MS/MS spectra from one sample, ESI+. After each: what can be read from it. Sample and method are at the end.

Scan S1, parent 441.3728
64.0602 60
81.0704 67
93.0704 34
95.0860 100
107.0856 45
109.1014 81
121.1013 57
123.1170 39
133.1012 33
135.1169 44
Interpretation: Fragments with one fitting formula: 135.1169 C10H15+, 133.1012 C10H13+, 123.1170 C9H15+, 109.1014 C8H13+, 107.0856 C8H11+, 95.0860 C7H11+, 93.0704 C7H9+, 81.0704 C6H9+. Elutes at 6.5 min.

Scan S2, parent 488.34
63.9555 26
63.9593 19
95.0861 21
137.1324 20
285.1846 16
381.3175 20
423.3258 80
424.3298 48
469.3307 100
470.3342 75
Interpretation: Fragments with one fitting formula: 137.1324 C10H17+, 95.0861 C7H11+. Elutes at 7.1 min.

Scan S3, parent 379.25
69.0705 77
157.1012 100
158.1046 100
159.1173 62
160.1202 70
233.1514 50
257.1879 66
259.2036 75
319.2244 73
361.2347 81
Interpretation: Fragments with one fitting formula: 159.1173 C12H15+, 157.1012 C12H13+, 69.0705 C5H9+. Elutes at 7.4 min.

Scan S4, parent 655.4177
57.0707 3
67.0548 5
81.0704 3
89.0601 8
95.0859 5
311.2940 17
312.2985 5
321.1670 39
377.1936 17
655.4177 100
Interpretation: Fragments with one fitting formula: 95.0859 C7H11+, 89.0601 C4H9O2+, 81.0704 C6H9+, 67.0548 C5H7+. Elutes at 7.7 min.

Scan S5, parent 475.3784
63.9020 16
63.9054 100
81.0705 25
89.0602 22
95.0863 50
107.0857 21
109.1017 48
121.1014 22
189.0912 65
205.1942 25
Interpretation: Fragments with one fitting formula: 109.1017 C8H13+, 107.0857 C8H11+, 95.0863 C7H11+, 89.0602 C4H9O2+, 81.0705 C6H9+. Elutes at 7.8 min.

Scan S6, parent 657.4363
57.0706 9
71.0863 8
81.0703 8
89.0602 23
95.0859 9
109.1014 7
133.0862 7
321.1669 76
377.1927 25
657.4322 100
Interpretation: Fragments with one fitting formula: 133.0862 C6H13O3+, 109.1014 C8H13+, 95.0859 C7H11+, 89.0602 C4H9O2+, 81.0703 C6H9+. Elutes at 8.0 min.

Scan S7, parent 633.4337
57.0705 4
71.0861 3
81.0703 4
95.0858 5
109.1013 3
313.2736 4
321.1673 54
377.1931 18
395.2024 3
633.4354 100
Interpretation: Fragments with one fitting formula: 109.1013 C8H13+, 95.0858 C7H11+, 81.0703 C6H9+, 71.0861 C5H11+, 57.0705 C4H9+. Elutes at 8.3 min.

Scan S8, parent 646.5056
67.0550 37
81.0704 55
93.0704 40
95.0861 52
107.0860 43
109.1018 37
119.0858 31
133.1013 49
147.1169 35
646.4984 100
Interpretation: Fragments with one fitting formula: 147.1169 C11H15+, 133.1013 C10H13+, 119.0858 C9H11+, 109.1018 C8H13+, 107.0860 C8H11+, 95.0861 C7H11+, 93.0704 C7H9+, 81.0704 C6H9+. Elutes at 8.4 min.

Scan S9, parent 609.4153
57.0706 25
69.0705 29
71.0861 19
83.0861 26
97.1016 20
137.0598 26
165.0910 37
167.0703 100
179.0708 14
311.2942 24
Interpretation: Fragments with one fitting formula: 97.1016 C7H13+, 83.0861 C6H11+, 71.0861 C5H11+, 69.0705 C5H9+. Elutes at 9.3 min.

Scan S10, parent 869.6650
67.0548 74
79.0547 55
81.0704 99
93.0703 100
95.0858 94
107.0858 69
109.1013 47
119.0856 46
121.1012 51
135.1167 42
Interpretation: Fragments with one fitting formula: 135.1167 C10H15+, 119.0856 C9H11+, 109.1013 C8H13+, 107.0858 C8H11+, 95.0858 C7H11+, 93.0703 C7H9+, 81.0704 C6H9+, 79.0547 C6H7+, 67.0548 C5H7+. Elutes at 9.4 min.

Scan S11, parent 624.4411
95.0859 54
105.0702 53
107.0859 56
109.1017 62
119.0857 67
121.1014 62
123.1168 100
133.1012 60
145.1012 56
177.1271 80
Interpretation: Fragments with one fitting formula: 145.1012 C11H13+, 133.1012 C10H13+, 123.1168 C9H15+, 119.0857 C9H11+, 109.1017 C8H13+, 107.0859 C8H11+, 105.0702 C8H9+, 95.0859 C7H11+. Elutes at 10.5 min.

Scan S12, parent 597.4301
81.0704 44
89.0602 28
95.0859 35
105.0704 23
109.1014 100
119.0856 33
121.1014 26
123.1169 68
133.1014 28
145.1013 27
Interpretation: Fragments with one fitting formula: 145.1013 C11H13+, 133.1014 C10H13+, 123.1169 C9H15+, 119.0856 C9H11+, 109.1014 C8H13+, 105.0704 C8H9+, 95.0859 C7H11+, 89.0602 C4H9O2+, 81.0704 C6H9+. Elutes at 10.5 min.

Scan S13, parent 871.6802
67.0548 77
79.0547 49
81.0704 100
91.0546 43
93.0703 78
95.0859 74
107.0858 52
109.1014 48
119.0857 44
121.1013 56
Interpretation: Fragments with one fitting formula: 119.0857 C9H11+, 109.1014 C8H13+, 107.0858 C8H11+, 95.0859 C7H11+, 93.0703 C7H9+, 91.0546 C7H7+, 81.0704 C6H9+, 79.0547 C6H7+, 67.0548 C5H7+. Elutes at 10.8 min.

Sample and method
Sample origin: Euphorbiaceae
Acquired on: Q-Exactive Plus
Preparation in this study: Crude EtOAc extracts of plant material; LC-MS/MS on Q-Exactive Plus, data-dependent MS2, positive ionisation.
Method: Q-Exactive Plus, ddMS2, positive mode
Setting: New Caledonia
Extract: ethyl acetate
Material: plant crude extract
Study: New Caledonian Euphorbiaceae part2
MassIVE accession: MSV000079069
